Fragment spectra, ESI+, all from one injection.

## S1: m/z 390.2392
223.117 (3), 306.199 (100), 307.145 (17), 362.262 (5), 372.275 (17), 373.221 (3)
Ion formula probably C21H32N3O4+. A better scan would help confirm this. Retention 12.0 min.

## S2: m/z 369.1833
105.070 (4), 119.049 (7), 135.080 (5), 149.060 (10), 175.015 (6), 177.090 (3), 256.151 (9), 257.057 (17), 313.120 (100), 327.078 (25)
Ion formula probably C21H25N2O4+. A better scan would help confirm this. Retention 11.9 min.
Assigned peaks: 313.120 C17H17N2O4+ (loss of C4H8) | 257.057 C13H9N2O4+ (loss of C8H16) | 149.060 C9H9O2+ | 135.080 C9H11O+ | 119.049 C8H7O+ | 105.070 C8H9+

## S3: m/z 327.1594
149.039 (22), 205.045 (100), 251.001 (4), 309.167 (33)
The ion is C20H23O4+. A better scan would help confirm this. Much of the strong signal is not assigned to this ion. Retention 10.4 min.

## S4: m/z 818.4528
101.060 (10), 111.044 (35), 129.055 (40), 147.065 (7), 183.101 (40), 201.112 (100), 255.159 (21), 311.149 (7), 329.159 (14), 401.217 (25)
Tentatively O=C1CCCCC(=O)OCCCCOC(=O)CCCCC(=O)OCCCCOC(=O)CCCCC(=O)OCCCCOC(=O)CCCCC(=O)OCCCCO1 (C40H64O16, [M+NH4]+). Retention 11.8 min.
Ranked candidates for C40H64O16 [M+NH4]+: O=C1CCCCC(=O)OCCCCOC(=O)CCCCC(=O)OCCCCOC(=O)CCCCC(=O)OCCCCOC(=O)CCCCC(=O)OCCCCO1, p=0.61 | something else, p=0.39
Assigned peaks: 401.217 C20H33O8+ | 329.159 C16H25O7+ | 311.149 C16H23O6+ | 255.159 C14H23O4+ | 201.112 C10H17O4+ | 183.101 C10H15O3+ | 147.065 C6H11O4+ | 129.055 C6H9O3+ | 111.044 C6H7O2+ | 101.060 C5H9O2+

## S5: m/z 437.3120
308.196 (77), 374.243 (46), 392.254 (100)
Ion formula probably C23H41N4O4+. Retention 11.0 min.
Assigned peaks: 392.254 C21H34N3O4+ (loss of C2H7N) | 374.243 C21H32N3O3+ (loss of C2H9NO) | 308.196 C16H26N3O3+ (loss of C7H15NO)

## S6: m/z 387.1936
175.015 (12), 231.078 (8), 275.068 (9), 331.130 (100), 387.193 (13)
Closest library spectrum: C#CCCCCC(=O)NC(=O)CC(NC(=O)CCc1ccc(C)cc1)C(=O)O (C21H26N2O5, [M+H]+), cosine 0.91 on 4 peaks; too weak to name it. Candidate ion formulas, none certain: C18H31N2O5S+ (score 0.15, explains 100%). Neutral losses: C4H8 to 331.130. Retention 11.4 min.

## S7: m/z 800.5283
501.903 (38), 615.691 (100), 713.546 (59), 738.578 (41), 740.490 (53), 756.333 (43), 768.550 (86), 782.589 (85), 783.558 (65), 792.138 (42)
Ion formula probably C42H70N7O8+. This ion alone may not settle the call. Much of the strong signal is not assigned to this ion. Retention 11.1 min.

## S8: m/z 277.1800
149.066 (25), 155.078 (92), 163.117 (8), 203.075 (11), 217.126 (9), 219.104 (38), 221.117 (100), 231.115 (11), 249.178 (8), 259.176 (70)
The ion is C17H25O3+. A better scan would help confirm this. Much of the strong signal is not assigned to this ion. Retention 12.6 min.

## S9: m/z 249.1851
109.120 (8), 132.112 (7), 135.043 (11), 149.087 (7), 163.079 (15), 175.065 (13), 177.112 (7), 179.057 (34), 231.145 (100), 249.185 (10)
The ion is C16H25O2+. A better scan would help confirm this. Much of the strong signal is not assigned to this ion. Retention 10.6 min.

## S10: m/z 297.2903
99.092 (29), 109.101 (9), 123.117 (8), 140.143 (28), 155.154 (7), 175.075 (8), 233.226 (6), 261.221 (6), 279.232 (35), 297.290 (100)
C18H37N2O+; most likely C18H36N2O as [M+H]+. No structure assigned. Retention 11.4 min.
Ranked candidates for C18H36N2O [M+H]+: N-(2,2,6,6-tetramethylpiperidin-4-yl)nonanamide, CCCCCCCCC(=O)NC1CC(C)(C)NC(C)(C)C1, p=0.16 | CC1(C)CC(OC2CC(C)(C)NC(C)(C)C2)CC(C)(C)N1, p=0.14 | CC1(C)CCCC(C)(C)N1N1C(C)(C)CC(O)CC1(C)C, p=0.10 | something else, p=0.60
Assigned peaks: 297.290 C18H37N2O+ precursor | 233.226 C17H29+ (loss of CH8N2O) | 155.154 C9H19N2+ (loss of C9H18O) | 140.143 C9H18N+ (loss of C9H19NO) | 123.117 C9H15+ (loss of C9H22N2O) | 109.101 C8H13+ (loss of C10H24N2O) | 99.092 C5H11N2+ (loss of C13H26O)

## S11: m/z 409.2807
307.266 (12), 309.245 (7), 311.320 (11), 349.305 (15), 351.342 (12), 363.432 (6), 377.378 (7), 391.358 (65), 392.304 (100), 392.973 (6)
Ion formula probably C21H37N4O4+. This ion alone may not settle the call. Much of the strong signal is not assigned to this ion. Retention 11.6 min.

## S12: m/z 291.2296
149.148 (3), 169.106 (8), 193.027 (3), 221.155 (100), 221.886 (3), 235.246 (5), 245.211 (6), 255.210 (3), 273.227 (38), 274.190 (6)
Ion formula probably C17H32NaO2+. This ion alone may not settle the call. Much of the strong signal is not assigned to this ion. Retention 12.5 min.

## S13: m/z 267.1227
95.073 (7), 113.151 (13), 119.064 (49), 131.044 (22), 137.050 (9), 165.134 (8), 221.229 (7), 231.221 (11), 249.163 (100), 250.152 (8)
Ion formula probably C14H19O5+. A better scan would help confirm this. Much of the strong signal is not assigned to this ion. Retention 10.7 min.

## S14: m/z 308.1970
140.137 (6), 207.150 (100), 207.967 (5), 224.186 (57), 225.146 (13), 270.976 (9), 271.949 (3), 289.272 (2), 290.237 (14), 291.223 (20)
C16H26N3O3+; most likely C16H25N3O3 as [M+H]+. No structure assigned. A better scan would help confirm this. Retention 10.9 min.
Assigned peaks: 207.150 C12H19N2O+ (loss of C4H7NO2)

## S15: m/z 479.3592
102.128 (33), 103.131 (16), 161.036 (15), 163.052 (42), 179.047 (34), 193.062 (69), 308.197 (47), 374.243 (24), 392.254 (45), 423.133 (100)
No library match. No formula scored well. By mass alone: 102.128 C6H16N+. Retention 10.8 min.

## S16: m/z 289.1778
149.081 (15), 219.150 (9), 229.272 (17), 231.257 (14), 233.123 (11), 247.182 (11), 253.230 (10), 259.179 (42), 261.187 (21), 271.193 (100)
Ion formula probably C18H25O3+. A better scan would help confirm this. Much of the strong signal is not assigned to this ion. Retention 10.4 min.

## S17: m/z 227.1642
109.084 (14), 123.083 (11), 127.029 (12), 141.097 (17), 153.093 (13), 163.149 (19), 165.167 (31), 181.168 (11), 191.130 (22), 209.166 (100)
The ion is C13H23O3+. A better scan would help confirm this. Much of the strong signal is not assigned to this ion. Retention 11.4 min.

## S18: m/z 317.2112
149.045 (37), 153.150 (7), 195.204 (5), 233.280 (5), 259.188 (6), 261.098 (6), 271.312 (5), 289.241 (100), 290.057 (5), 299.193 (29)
The ion is C20H29O3+. A better scan would help confirm this. Much of the strong signal is not assigned to this ion. Retention 12.6 min.

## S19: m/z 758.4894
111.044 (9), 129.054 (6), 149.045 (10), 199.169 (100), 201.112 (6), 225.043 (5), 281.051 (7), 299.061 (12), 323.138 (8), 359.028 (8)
Tentatively CCCCCCCCCC(=O)OCCOCCOCCOCCOCCOCCOCCOCCOCCOCCOC(=O)CCCCC(=O)O or a related isomer (C36H68O15, [M+NH4]+). Retention 11.6 min.
Ranked candidates for C36H68O15 [M+NH4]+: CCCCCCCCCC(=O)OCCOCCOCCOCCOCCOCCOCCOCCOCCOCCOC(=O)CCCCC(=O)O, p=0.36 | something else, p=0.64
Assigned peaks: 299.061 C9H15O11+ | 281.051 C9H13O10+ | 201.112 C10H17O4+ | 199.169 C12H23O2+ | 149.045 C5H9O5+ | 129.054 C6H9O3+ | 111.044 C6H7O2+

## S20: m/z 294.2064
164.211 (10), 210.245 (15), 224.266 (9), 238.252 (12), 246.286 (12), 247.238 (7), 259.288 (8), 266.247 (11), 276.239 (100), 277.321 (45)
The ion is C17H28NO3+. A better scan would help confirm this. Much of the strong signal is not assigned to this ion. Retention 11.9 min.

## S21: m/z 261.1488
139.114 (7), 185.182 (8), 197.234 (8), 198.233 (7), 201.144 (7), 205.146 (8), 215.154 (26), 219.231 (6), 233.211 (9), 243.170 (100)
The ion is C16H21O3+. A better scan would help confirm this. Much of the strong signal is not assigned to this ion. Retention 10.5 min.

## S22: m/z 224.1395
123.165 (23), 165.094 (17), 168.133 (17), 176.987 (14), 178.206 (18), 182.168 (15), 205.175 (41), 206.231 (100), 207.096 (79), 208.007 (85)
The ion is C11H18N3O2+. A better scan would help confirm this. Much of the strong signal is not assigned to this ion. Retention 11.6 min.

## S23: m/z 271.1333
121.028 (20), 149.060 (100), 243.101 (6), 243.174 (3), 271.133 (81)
Tentatively bis(4-ethoxyphenyl)methanone, CCOc1ccc(C(=O)c2ccc(OCC)cc2)cc1 or a related isomer (C17H18O3, [M+H]+). Retention 12.1 min.
Ranked candidates for C17H18O3 [M+H]+: bis(4-ethoxyphenyl)methanone, CCOc1ccc(C(=O)c2ccc(OCC)cc2)cc1, p=0.44 | bis(3-ethyl-4-hydroxyphenyl)methanone, CCc1cc(C(=O)c2ccc(O)c(CC)c2)ccc1O, p=0.03 | something else, p=0.53
Assigned peaks: 271.133 C17H19O3+ precursor | 243.101 C15H15O3+ (loss of C2H4) | 149.060 C9H9O2+ (loss of C8H10O) | 121.028 C7H5O2+ (loss of C10H14O)

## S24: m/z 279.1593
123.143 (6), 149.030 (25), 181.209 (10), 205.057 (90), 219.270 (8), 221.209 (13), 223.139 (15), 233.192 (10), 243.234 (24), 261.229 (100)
The ion is C16H23O4+. A better scan would help confirm this. Much of the strong signal is not assigned to this ion. Retention 12.7 min.

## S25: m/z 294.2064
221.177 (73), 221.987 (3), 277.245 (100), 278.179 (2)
Ion formula probably C17H28NO3+. Much of the strong signal is not assigned to this ion. Retention 12.9 min.

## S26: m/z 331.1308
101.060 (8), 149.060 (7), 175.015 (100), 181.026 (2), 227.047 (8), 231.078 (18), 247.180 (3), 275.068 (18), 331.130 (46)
Ion formula probably C15H24O6P+. Retention 10.7 min.
Ranked candidates for C15H23O6P [M+H]+: CCCCOP(=O)(OCC1(CO)COC1)Oc1ccccc1 (in silico), p=0.15 | something else, p=0.85
Assigned peaks: 331.130 C15H24O6P+ precursor | 275.068 C11H16O6P+ (loss of C4H8) | 231.078 C10H16O4P+ (loss of C5H8O2) | 227.047 C10H12O4P+ (loss of C5H12O2) | 175.015 C6H8O4P+ (loss of C9H16O2) | 149.060 C9H9O2+ (loss of C6H15O4P) | 101.060 C5H9O2+

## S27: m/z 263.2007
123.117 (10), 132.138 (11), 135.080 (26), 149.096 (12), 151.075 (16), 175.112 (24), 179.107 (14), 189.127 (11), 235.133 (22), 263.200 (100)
Ion formula probably C17H27O2+. Retention 12.3 min.
Assigned peaks: 263.200 C17H27O2+ precursor | 189.127 C13H17O+ (loss of C4H10O) | 179.107 C11H15O2+ (loss of C6H12) | 175.112 C12H15O+ (loss of C5H12O) | 151.075 C9H11O2+ (loss of C8H16) | 149.096 C10H13O+ (loss of C7H14O) | 135.080 C9H11O+ (loss of C8H16O) | 123.117 C9H15+ (loss of C8H12O2)

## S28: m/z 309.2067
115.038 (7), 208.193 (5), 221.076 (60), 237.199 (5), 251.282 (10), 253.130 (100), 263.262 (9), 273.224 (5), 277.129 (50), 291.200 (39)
The ion is C18H29O4+. A better scan would help confirm this. Much of the strong signal is not assigned to this ion. Retention 12.3 min.

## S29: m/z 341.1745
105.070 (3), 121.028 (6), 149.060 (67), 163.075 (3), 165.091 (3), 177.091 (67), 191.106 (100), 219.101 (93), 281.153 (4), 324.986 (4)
C21H25O4+; most likely C21H24O4 as [M+H]+. No structure assigned. A better scan would help confirm this. Retention 12.3 min.
Ranked candidates for C21H24O4 [M+H]+: 1,5-bis(4-ethoxyphenyl)pentane-1,5-dione, CCOc1ccc(C(=O)CCCC(=O)c2ccc(OCC)cc2)cc1, p=0.45 | 1,5-bis(4-hydroxy-3,5-dimethylphenyl)pentane-1,5-dione, Cc1cc(C(=O)CCCC(=O)c2cc(C)c(O)c(C)c2)cc(C)c1O, p=0.06 | something else, p=0.49
Assigned peaks: 219.101 C13H15O3+ (loss of C8H10O) | 191.106 C12H15O2+ (loss of C9H10O2) | 177.091 C11H13O2+ (loss of C10H12O2) | 149.060 C9H9O2+ (loss of C12H16O2) | 121.028 C7H5O2+

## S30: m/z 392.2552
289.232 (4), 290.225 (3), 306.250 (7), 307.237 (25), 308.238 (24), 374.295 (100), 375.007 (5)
Ion formula probably C21H34N3O4+. A better scan would help confirm this. Much of the strong signal is not assigned to this ion. Retention 12.9 min.

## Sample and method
Organism or sample type: Homo sapiens
Acquired on: LTQ Orbitrap Velos
Time: 24 h
Method: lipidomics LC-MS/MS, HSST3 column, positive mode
Treatment: mock infection (control)
Material: primary lung fibroblasts
Study: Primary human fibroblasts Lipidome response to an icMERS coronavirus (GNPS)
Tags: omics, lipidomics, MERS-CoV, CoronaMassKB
